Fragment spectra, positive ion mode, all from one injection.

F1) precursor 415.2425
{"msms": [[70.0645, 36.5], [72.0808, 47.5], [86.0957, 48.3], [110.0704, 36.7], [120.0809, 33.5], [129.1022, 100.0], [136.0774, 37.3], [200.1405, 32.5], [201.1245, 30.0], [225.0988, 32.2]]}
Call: Fragments with one fitting formula: 120.0809 C8H10N+, 86.0957 C5H12N+, 72.0808 C4H10N+, 70.0645 C4H8N+. Possible markers: 120.0809 (phenylalanine immonium), 86.0957 (leucine or isoleucine immonium), 70.0645 (proline immonium). No confident formula. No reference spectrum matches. RT = 3.7 min

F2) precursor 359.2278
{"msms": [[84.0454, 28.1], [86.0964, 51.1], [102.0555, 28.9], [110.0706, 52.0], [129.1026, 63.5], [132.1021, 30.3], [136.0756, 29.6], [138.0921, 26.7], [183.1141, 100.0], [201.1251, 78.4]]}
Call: C16H31N4O5+; most likely C16H30N4O5 as [M+H]+. No structure assigned. Estimated probability 0.72. RT = 3.7 min.
Assigned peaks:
84.0454 C4H6NO+
86.0964 C5H12N+
102.0555 C4H8NO2+
110.0706 C5H8N3+
129.1026 C6H13N2O+
132.1021 C6H14NO2+
136.0756 C8H10NO+
138.0921 C8H12NO+
183.1141 C9H15N2O2+
201.1251 C9H17N2O3+

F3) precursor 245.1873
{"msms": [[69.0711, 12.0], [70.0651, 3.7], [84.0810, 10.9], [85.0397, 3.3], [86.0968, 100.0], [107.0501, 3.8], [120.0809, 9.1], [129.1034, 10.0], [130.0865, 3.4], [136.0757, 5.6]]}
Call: Tentatively Leucylleucine, CC(C)CC(N)C(=O)NC(CC(C)C)C(=O)O or a related isomer (C12H24N2O3, [M+H]+). Likely class: Carboxylic acids and derivatives. Estimated probability 0.67. RT = 3.7 min.
Assigned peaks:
84.0810 C5H10N+
86.0968 C5H12N+
120.0809 C8H10N+
129.1034 C6H13N2O+
Ranked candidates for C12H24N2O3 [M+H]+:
Leucylleucine, CC(C)CC(N)C(=O)NC(CC(C)C)C(=O)O: 0.12
Isoleucylisoleucine, CCC(C)C(N)C(=O)NC(C(=O)O)C(C)CC: 0.06
H-Leu-Ile-OH, CCC(C)C(NC(=O)C(N)CC(C)C)C(=O)O: 0.06
H-Ile-Leu-OH, CCC(C)C(N)C(=O)NC(CC(C)C)C(=O)O: 0.03
none of these: 0.73

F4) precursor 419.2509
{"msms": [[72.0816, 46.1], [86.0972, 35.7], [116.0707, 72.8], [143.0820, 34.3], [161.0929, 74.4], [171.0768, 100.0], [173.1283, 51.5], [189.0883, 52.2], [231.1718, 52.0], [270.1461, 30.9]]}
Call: Tentatively CC(C)CC(NC(=O)C(NC(=O)C(NC(=O)C(N)CO)C(C)O)C(C)C)C(=O)O or a related isomer (C18H34N4O7, [M+H]+). Likely class: Carboxylic acids and derivatives. Estimated probability 0.51. RT = 3.7 min.
Assigned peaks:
72.0816 C4H10N+
86.0972 C5H12N+
116.0707 C5H10NO2+
143.0820 C6H11N2O2+
161.0929 C6H13N2O3+
171.0768 C7H11N2O3+
173.1283 C8H17N2O2+
189.0883 C7H13N2O4+
231.1718 C11H23N2O3+
270.1461 C12H20N3O4+
Ranked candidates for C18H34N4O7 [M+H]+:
CC(C)CC(NC(=O)C(NC(=O)C(NC(=O)C(N)CO)C(C)O)C(C)C)C(=O)O: 0.22
CCC(C)C(NC(=O)C(NC(=O)C(NC(=O)C(N)CO)C(C)O)C(C)C)C(=O)O (in silico): 0.04
none of these: 0.74

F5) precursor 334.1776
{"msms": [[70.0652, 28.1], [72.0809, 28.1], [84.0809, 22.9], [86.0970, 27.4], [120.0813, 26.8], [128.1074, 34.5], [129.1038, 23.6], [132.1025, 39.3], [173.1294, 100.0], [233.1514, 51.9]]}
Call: C17H24N3O4+; most likely C17H23N3O4 as [M+H]+. No structure assigned. A better scan would help confirm this. Estimated probability 0.73. RT = 3.7 min.
Assigned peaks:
70.0652 C4H8N+
72.0809 C4H10N+
84.0809 C5H10N+
86.0970 C5H12N+
120.0813 C8H10N+
128.1074 C7H14NO+
132.1025 C6H14NO2+
173.1294 C8H17N2O2+
Ranked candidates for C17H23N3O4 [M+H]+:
Ala-Pro-Phe, CC(N)C(=O)N1CCCC1C(=O)NC(Cc1ccccc1)C(=O)O: 0.25
Ala-Phe-Pro, CC(N)C(=O)NC(Cc1ccccc1)C(=O)N1CCCC1C(=O)O: 0.03
none of these: 0.72

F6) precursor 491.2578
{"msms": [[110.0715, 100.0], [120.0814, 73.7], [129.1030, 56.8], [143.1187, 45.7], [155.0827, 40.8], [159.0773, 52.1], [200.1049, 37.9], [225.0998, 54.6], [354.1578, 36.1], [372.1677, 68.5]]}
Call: Fragments with one fitting formula: 143.1187 C7H15N2O+, 129.1030 C6H13N2O+, 120.0814 C8H10N+. Possible markers: 120.0814 (phenylalanine immonium). No confident formula. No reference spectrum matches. RT = 3.8 min

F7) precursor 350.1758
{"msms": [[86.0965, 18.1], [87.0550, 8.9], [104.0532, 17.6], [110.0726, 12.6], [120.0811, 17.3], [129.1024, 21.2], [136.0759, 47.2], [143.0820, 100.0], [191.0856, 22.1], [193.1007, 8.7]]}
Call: Tentatively Ser-Met-Leu, CSCCC(NC(=O)C(N)CO)C(=O)NC(CC(C)C)C(=O)O or a related isomer (C14H27N3O5S, [M+H]+). Likely class: Carboxylic acids and derivatives. Estimated probability 0.50. RT = 3.8 min.
Assigned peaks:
86.0965 C5H12N+
87.0550 C3H7N2O+
104.0532 C4H10NS+
120.0811 C8H10N+
129.1024 C6H13N2O+
136.0759 C8H10NO+
143.0820 C6H11N2O2+
191.0856 C7H15N2O2S+
193.1007 C7H17N2O2S+
Ranked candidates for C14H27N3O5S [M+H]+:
Ser-Met-Leu, CSCCC(NC(=O)C(N)CO)C(=O)NC(CC(C)C)C(=O)O: 0.10
Ser-Met-Ile, CCC(C)C(NC(=O)C(CCSC)NC(=O)C(N)CO)C(=O)O: 0.05
none of these: 0.85

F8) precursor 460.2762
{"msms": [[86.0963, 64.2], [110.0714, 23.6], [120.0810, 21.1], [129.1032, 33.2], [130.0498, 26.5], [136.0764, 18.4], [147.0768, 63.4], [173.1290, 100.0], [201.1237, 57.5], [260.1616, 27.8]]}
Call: C20H38N5O7+; most likely C20H37N5O7 as [M+H]+. No structure assigned. Estimated probability 0.89. RT = 3.8 min.
Assigned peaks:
86.0963 C5H12N+
110.0714 C5H8N3+
120.0810 C8H10N+
129.1032 C6H13N2O+
130.0498 C5H8NO3+
136.0764 C8H10NO+
147.0768 C5H11N2O3+
173.1290 C8H17N2O2+
201.1237 C9H17N2O3+
260.1616 C11H22N3O4+

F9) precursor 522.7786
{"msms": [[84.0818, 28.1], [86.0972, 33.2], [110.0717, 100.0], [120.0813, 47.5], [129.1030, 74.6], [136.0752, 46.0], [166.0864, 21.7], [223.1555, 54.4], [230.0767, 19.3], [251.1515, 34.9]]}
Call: Fragments with one fitting formula: 129.1030 C6H13N2O+, 120.0813 C8H10N+, 86.0972 C5H12N+, 84.0818 C5H10N+. Possible markers: 120.0813 (phenylalanine immonium), 86.0972 (leucine or isoleucine immonium), 84.0818 (lysine or pipecolate immonium). No confident formula. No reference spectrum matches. RT = 3.8 min

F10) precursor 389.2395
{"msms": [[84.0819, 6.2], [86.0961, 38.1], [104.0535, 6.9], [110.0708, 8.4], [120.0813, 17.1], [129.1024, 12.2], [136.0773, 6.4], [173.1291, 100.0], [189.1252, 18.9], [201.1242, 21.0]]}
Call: C17H33N4O6+; most likely C17H32N4O6 as [M+H]+. No structure assigned. Likely class: Polypeptides. Estimated probability 0.89. RT = 3.9 min.
Assigned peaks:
84.0819 C5H10N+
86.0961 C5H12N+
110.0708 C5H8N3+
120.0813 C8H10N+
129.1024 C6H13N2O+
173.1291 C8H17N2O2+
201.1242 C9H17N2O3+
Ranked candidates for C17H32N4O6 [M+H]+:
CC(C)CC(NC(=O)C(N)CO)C(=O)NC(CC(C)C)C(=O)NCC(=O)O (in silico): 0.12
CCC(C)C(NC(=O)C(N)CO)C(=O)NC(CC(C)C)C(=O)NCC(=O)O (in silico): 0.03
none of these: 0.85

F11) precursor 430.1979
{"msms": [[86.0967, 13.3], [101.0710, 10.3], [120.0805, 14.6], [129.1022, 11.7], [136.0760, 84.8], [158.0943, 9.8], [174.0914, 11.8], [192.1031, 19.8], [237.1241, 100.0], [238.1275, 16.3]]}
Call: Tentatively Thr-Tyr-Phe, CC(O)C(N)C(=O)NC(Cc1ccc(O)cc1)C(=O)NC(Cc1ccccc1)C(=O)O or a related isomer (C22H27N3O6, [M+H]+). Estimated probability 0.66. RT = 3.9 min.
Assigned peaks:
86.0967 C5H12N+
101.0710 C4H9N2O+
120.0805 C8H10N+
129.1022 C6H13N2O+
136.0760 C8H10NO+
174.0914 C11H12NO+
192.1031 C11H14NO2+
237.1241 C12H17N2O3+
Ranked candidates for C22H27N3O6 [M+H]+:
Thr-Tyr-Phe, CC(O)C(N)C(=O)NC(Cc1ccc(O)cc1)C(=O)NC(Cc1ccccc1)C(=O)O: 0.66
none of these: 0.34

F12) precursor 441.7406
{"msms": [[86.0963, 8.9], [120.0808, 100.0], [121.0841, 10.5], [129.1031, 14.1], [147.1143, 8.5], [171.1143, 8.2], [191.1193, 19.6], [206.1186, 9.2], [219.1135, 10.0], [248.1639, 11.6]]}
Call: Fragments with one fitting formula: 129.1031 C6H13N2O+, 120.0808 C8H10N+, 86.0963 C5H12N+. Possible markers: 120.0808 (phenylalanine immonium). No confident formula. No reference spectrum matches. RT = 3.9 min

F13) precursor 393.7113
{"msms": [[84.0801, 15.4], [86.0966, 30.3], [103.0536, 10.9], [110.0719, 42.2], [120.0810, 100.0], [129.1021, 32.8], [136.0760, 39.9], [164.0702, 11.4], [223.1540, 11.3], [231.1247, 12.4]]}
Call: Fragments with one fitting formula: 120.0810 C8H10N+, 103.0536 C8H7+, 86.0966 C5H12N+, 84.0801 C5H10N+. Possible markers: 120.0810 (phenylalanine immonium), 84.0801 (lysine or pipecolate immonium). No confident formula. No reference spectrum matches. RT = 4.0 min

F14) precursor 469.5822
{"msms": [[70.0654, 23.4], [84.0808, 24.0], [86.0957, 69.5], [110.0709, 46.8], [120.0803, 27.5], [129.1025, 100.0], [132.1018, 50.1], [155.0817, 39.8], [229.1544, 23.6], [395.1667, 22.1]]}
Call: Fragments with one fitting formula: 120.0803 C8H10N+, 110.0709 C5H8N3+, 86.0957 C5H12N+, 84.0808 C5H10N+, 70.0654 C4H8N+. Possible markers: 120.0803 (phenylalanine immonium), 110.0709 (histidine immonium), 86.0957 (leucine or isoleucine immonium). No confident formula. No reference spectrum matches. RT = 4.0 min

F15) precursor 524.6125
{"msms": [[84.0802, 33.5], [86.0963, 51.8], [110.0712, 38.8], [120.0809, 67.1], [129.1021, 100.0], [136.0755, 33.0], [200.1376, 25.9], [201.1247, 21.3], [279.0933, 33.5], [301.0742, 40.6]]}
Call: Fragments with one fitting formula: 120.0809 C8H10N+, 110.0712 C5H8N3+, 86.0963 C5H12N+, 84.0802 C5H10N+. Possible markers: 120.0809 (phenylalanine immonium), 110.0712 (histidine immonium), 86.0963 (leucine or isoleucine immonium). No confident formula. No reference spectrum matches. RT = 4.0 min

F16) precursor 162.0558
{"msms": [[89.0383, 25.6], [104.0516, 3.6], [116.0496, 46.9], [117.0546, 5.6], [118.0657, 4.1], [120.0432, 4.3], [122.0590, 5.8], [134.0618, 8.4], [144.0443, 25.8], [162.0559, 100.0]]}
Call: Composition C9H8NO2+; not identified further. A better scan would help confirm this. Estimated probability 0.93. RT = 4.0 min.
Assigned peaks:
89.0383 C7H5+ loss of C2H3NO2
116.0496 C8H6N+ loss of CH2O2
118.0657 C8H8N+ loss of CO2
144.0443 C9H6NO+ loss of H2O
162.0559 C9H8NO2+ (precursor)

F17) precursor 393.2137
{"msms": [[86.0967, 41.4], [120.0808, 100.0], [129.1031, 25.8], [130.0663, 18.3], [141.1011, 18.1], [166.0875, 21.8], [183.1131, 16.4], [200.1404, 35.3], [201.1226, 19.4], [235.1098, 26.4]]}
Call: Tentatively Leu-Asn-Phe, CC(C)CC(N)C(=O)NC(CC(N)=O)C(=O)NC(Cc1ccccc1)C(=O)O or a related isomer (C19H28N4O5, [M+H]+). Likely class: Polypeptides. Estimated probability 0.52. RT = 4.2 min.
Assigned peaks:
86.0967 C5H12N+
120.0808 C8H10N+
129.1031 C6H13N2O+
130.0663 C9H8N+
166.0875 C9H12NO2+
183.1131 C9H15N2O2+
200.1404 C9H18N3O2+
201.1226 C9H17N2O3+

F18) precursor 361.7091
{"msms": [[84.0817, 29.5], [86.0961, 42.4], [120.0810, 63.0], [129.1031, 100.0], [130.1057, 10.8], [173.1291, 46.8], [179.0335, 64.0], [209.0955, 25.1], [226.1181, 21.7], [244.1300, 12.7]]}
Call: Fragments with one fitting formula: 129.1031 C6H13N2O+, 120.0810 C8H10N+, 86.0961 C5H12N+, 84.0817 C5H10N+. Possible markers: 120.0810 (phenylalanine immonium), 86.0961 (leucine or isoleucine immonium), 84.0817 (lysine or pipecolate immonium). No confident formula. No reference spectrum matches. RT = 4.2 min

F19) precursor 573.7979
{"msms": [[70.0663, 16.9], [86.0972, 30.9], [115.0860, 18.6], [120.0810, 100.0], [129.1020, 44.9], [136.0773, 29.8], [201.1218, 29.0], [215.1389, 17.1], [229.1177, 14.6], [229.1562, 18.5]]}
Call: Fragments with one fitting formula: 120.0810 C8H10N+, 115.0860 C5H11N2O+, 86.0972 C5H12N+. Possible markers: 120.0810 (phenylalanine immonium), 86.0972 (leucine or isoleucine immonium). No confident formula. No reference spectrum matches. RT = 4.2 min

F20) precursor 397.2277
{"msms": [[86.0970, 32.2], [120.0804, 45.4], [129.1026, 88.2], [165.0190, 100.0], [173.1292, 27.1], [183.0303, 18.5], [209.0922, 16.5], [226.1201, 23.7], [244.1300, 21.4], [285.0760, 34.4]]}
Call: Fragments with one fitting formula: 120.0804 C8H10N+, 86.0970 C5H12N+. Possible markers: 120.0804 (phenylalanine immonium), 86.0970 (leucine or isoleucine immonium). No confident formula. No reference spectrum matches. RT = 4.2 min

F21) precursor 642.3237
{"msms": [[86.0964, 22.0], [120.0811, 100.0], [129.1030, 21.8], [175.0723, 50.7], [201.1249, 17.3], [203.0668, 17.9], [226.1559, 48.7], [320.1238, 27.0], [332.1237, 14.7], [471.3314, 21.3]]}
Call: Fragments with one fitting formula: 129.1030 C6H13N2O+, 120.0811 C8H10N+, 86.0964 C5H12N+. Possible markers: 120.0811 (phenylalanine immonium), 86.0964 (leucine or isoleucine immonium). No confident formula. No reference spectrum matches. RT = 4.3 min

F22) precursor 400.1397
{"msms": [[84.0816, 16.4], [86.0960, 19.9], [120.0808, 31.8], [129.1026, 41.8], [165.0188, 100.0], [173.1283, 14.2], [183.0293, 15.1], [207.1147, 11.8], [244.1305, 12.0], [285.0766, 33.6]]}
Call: C21H22NO7+; most likely C21H21NO7 as [M+H]+. No structure assigned. Likely class: Flavonoids. A better scan would help confirm this. Estimated probability 0.87. RT = 4.3 min.
Assigned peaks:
84.0816 C5H10N+
86.0960 C5H12N+
120.0808 C8H10N+
165.0188 C8H5O4+
183.0293 C8H7O5+
285.0766 C16H13O5+
Ranked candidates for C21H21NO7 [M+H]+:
O=C1CC(c2ccc(O)cc2)Oc2cc(O)c(CN3CCCC3C(=O)O)c(O)c21 (in silico): 0.12
none of these: 0.88

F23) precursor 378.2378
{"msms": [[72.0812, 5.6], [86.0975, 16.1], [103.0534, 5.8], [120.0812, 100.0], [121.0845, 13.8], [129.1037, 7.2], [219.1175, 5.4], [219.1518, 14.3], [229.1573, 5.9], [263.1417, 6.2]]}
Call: C20H32N3O4+; most likely C20H31N3O4 as [M+H]+. No structure assigned. Estimated probability 0.97. RT = 4.3 min.
Assigned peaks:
72.0812 C4H10N+
86.0975 C5H12N+
103.0534 C8H7+
120.0812 C8H10N+
219.1175 C17H15+
Ranked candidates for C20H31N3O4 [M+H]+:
Phe-Val-Ile, CCC(C)C(NC(=O)C(NC(=O)C(N)Cc1ccccc1)C(C)C)C(=O)O: 0.05
Phe-Leu-Val, CC(C)CC(NC(=O)C(N)Cc1ccccc1)C(=O)NC(C(=O)O)C(C)C: 0.05
Phe-Ile-Val, CCC(C)C(NC(=O)C(N)Cc1ccccc1)C(=O)NC(C(=O)O)C(C)C: 0.04
none of these: 0.86

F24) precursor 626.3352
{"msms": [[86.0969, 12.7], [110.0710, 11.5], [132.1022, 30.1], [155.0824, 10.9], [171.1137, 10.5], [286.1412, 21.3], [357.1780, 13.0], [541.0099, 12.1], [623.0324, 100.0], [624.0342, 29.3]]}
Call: Fragments with one fitting formula: 110.0710 C5H8N3+, 86.0969 C5H12N+. No confident formula. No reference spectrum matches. RT = 4.4 min

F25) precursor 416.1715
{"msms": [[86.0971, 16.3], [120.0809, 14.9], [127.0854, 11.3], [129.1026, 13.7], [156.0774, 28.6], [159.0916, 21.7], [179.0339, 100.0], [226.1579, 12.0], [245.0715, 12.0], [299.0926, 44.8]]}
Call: Tentative composition C22H26NO7+. Estimated probability 0.56. RT = 4.4 min.
Assigned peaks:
86.0971 C5H12N+
120.0809 C8H10N+
179.0339 C9H7O4+
299.0926 C17H15O5+

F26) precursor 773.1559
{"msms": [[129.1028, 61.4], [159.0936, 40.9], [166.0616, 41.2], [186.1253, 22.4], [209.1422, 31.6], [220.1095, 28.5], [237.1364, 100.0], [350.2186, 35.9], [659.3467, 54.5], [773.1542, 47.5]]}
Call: Fragments with one fitting formula: 129.1028 C6H13N2O+. No confident formula. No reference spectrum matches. RT = 4.4 min

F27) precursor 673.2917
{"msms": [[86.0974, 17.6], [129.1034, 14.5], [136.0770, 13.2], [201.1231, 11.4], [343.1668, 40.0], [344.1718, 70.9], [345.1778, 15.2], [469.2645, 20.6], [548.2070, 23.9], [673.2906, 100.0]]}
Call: Fragments with one fitting formula: 136.0770 C8H10NO+, 129.1034 C6H13N2O+, 86.0974 C5H12N+. Possible markers: 136.0770 (tyrosine immonium), 86.0974 (leucine or isoleucine immonium). No confident formula. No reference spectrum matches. RT = 4.4 min

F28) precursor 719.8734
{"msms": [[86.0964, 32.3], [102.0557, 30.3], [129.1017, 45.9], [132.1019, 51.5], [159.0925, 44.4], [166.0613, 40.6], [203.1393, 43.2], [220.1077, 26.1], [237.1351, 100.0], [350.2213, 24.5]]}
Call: Fragments with one fitting formula: 102.0557 C4H8NO2+, 86.0964 C5H12N+. Possible markers: 86.0964 (leucine or isoleucine immonium). No confident formula. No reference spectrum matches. RT = 4.5 min

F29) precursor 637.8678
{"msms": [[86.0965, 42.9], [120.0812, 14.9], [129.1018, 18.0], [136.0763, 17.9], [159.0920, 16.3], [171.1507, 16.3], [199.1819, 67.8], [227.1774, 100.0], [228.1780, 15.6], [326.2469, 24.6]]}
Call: Fragments with one fitting formula: 159.0920 C10H11N2+, 136.0763 C8H10NO+, 120.0812 C8H10N+, 86.0965 C5H12N+. Possible markers: 159.0920 (tryptophan immonium), 136.0763 (tyrosine immonium), 86.0965 (leucine or isoleucine immonium). No confident formula. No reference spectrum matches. RT = 4.6 min

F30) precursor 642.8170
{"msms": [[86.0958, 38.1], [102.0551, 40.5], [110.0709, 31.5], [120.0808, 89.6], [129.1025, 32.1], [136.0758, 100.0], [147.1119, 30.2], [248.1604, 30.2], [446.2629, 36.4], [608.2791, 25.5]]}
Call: Fragments with one fitting formula: 120.0808 C8H10N+, 110.0709 C5H8N3+, 102.0551 C4H8NO2+, 86.0958 C5H12N+. Possible markers: 120.0808 (phenylalanine immonium), 110.0709 (histidine immonium), 86.0958 (leucine or isoleucine immonium). No confident formula. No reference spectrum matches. RT = 4.6 min

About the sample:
Organism or sample type: Rattus norvegicus
MS platform: impact
Preparation in this study: Cecal contents weighed and extracted with added solvent in deep-well plate; C18 reversed-phase UHPLC, Bruker maXis Impact, positive mode LC-MS/MS.
Sample: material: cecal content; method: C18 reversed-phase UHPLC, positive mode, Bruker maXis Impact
